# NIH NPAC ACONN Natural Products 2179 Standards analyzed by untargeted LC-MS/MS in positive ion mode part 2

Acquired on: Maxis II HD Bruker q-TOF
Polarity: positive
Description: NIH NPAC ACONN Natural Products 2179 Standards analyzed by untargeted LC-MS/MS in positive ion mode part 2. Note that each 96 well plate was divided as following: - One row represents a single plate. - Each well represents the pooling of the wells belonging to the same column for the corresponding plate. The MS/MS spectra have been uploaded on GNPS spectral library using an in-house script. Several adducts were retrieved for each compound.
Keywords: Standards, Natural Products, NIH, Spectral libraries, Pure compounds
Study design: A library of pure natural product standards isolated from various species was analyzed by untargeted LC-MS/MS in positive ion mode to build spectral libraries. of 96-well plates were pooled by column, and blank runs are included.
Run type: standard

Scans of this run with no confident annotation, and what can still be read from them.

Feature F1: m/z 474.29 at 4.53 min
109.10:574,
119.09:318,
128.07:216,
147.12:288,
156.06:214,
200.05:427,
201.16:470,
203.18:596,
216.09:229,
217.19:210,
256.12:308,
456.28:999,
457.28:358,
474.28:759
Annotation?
Main product ions: 203.18 C15H23+, 201.16 C15H21+, 119.09 C9H11+, 109.10 C8H13+. Best ion formula, uncertain: C27H40NO6+.

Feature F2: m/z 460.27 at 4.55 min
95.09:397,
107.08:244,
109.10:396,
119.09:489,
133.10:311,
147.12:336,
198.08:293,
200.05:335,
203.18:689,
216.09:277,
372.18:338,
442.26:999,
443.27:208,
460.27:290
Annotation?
Assigned ions: 442.26 C26H36NO5+, 203.18 C15H23+, 119.09 C9H11+. Likely formula C26H37NO6 ([M+H]+, ion C26H38NO6+).
Structure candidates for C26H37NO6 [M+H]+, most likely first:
  CC=C(C)C1C=CC2CC(C)CC(C)C2C1C(O)=C1C(=O)NC(CC(C)(O)C(=O)OC)C1=O (0.30)
  none of these (0.70)

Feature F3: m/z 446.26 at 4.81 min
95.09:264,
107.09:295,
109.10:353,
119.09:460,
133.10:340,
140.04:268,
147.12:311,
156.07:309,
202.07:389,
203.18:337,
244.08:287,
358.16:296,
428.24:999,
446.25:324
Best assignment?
Fragments: 428.24 C25H34NO5+, 202.07 C8H12NO5+, 119.09 C9H11+, 109.10 C8H13+. Best ion formula, uncertain: C25H36NO6+.
Structure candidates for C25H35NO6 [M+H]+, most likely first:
  CC=C(C)C1C=CC2CC(C)CC(C)C2C1C(=O)c1c(O)[nH]c(CC(C)(O)C(=O)O)c1O (0.14)
  CC=C(C)C1C=CC2CC(C)CC(C)C2C1C(O)=C1C(=O)NC(CC(C)(O)C(=O)O)C1=O (0.06)
  none of these (0.80)

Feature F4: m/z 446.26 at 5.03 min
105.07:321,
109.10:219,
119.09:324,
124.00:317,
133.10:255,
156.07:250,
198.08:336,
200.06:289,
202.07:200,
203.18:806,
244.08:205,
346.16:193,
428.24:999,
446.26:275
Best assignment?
Assigned ions: 428.24 C25H34NO5+, 203.18 C15H23+. [M+H]+ of C25H35NO6; a weak lead is CC=C(C)C1C=CC2CC(C)CC(C)C2C1C(O)=C1C(=O)NC(CC(C)(O)C(=O)O)C1=O or something close to it. Likely class: Prenol lipids.
Structure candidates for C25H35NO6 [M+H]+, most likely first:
  CC=C(C)C1C=CC2CC(C)CC(C)C2C1C(O)=C1C(=O)NC(CC(C)(O)C(=O)O)C1=O (0.48)
  CC=C(C)C=CC=CCC(C)CC(C)C=CC(=O)C1C(=O)NC(CC(C)(O)C(=O)O)C1=O (0.19)
  none of these (0.33)

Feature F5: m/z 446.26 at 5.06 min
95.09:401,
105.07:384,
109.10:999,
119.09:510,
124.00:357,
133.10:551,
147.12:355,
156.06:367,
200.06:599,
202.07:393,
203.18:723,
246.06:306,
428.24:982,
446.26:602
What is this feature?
Assigned ions: 428.24 C25H34NO5+, 203.18 C15H23+, 200.06 C8H10NO5+, 109.10 C8H13+. [M+H]+ of C25H35NO6; a weak lead is CC=C(C)C1C=CC2CC(C)CC(C)C2C1C(O)=C1C(=O)NC(CC(C)(O)C(=O)O)C1=O or something close to it. Likely class: Prenol lipids.
Structure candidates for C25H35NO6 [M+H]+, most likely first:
  CC=C(C)C1C=CC2CC(C)CC(C)C2C1C(O)=C1C(=O)NC(CC(C)(O)C(=O)O)C1=O (0.22)
  CC=C(C)C=CC=CCC(C)CC(C)C=CC(O)=C1C(=O)NC(CC(C)(O)C(=O)O)C1=O (0.22)
  none of these (0.56)

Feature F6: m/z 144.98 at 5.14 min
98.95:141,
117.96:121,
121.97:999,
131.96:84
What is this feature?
Best ion formula, uncertain: C5H2N2NaS+. This scan alone may not settle the call.

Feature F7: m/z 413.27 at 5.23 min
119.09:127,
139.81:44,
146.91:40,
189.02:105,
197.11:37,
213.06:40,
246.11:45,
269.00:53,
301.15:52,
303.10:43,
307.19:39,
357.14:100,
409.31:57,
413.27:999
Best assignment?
The ion is C24H38NaO4+. This scan alone may not settle the call.

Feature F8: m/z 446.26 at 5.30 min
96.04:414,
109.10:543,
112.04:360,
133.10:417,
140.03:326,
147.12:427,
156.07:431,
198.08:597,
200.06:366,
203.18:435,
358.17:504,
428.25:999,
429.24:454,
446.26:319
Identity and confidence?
[M+H]+ of C25H35NO6; a weak lead is CC=C(C)C1C=CC2CC(C)CC(C)C2C1C(O)=C1C(=O)NC(CC(C)(O)C(=O)O)C1=O or something close to it.
Structure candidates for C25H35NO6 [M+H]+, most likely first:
  CC=C(C)C1C=CC2CC(C)CC(C)C2C1C(=O)c1c(O)[nH]c(CC(C)(O)C(=O)O)c1O (0.22)
  CC=C(C)C1C=CC2CC(C)CC(C)C2C1C(O)=C1C(=O)NC(CC(C)(O)C(=O)O)C1=O (0.20)
  none of these (0.58)
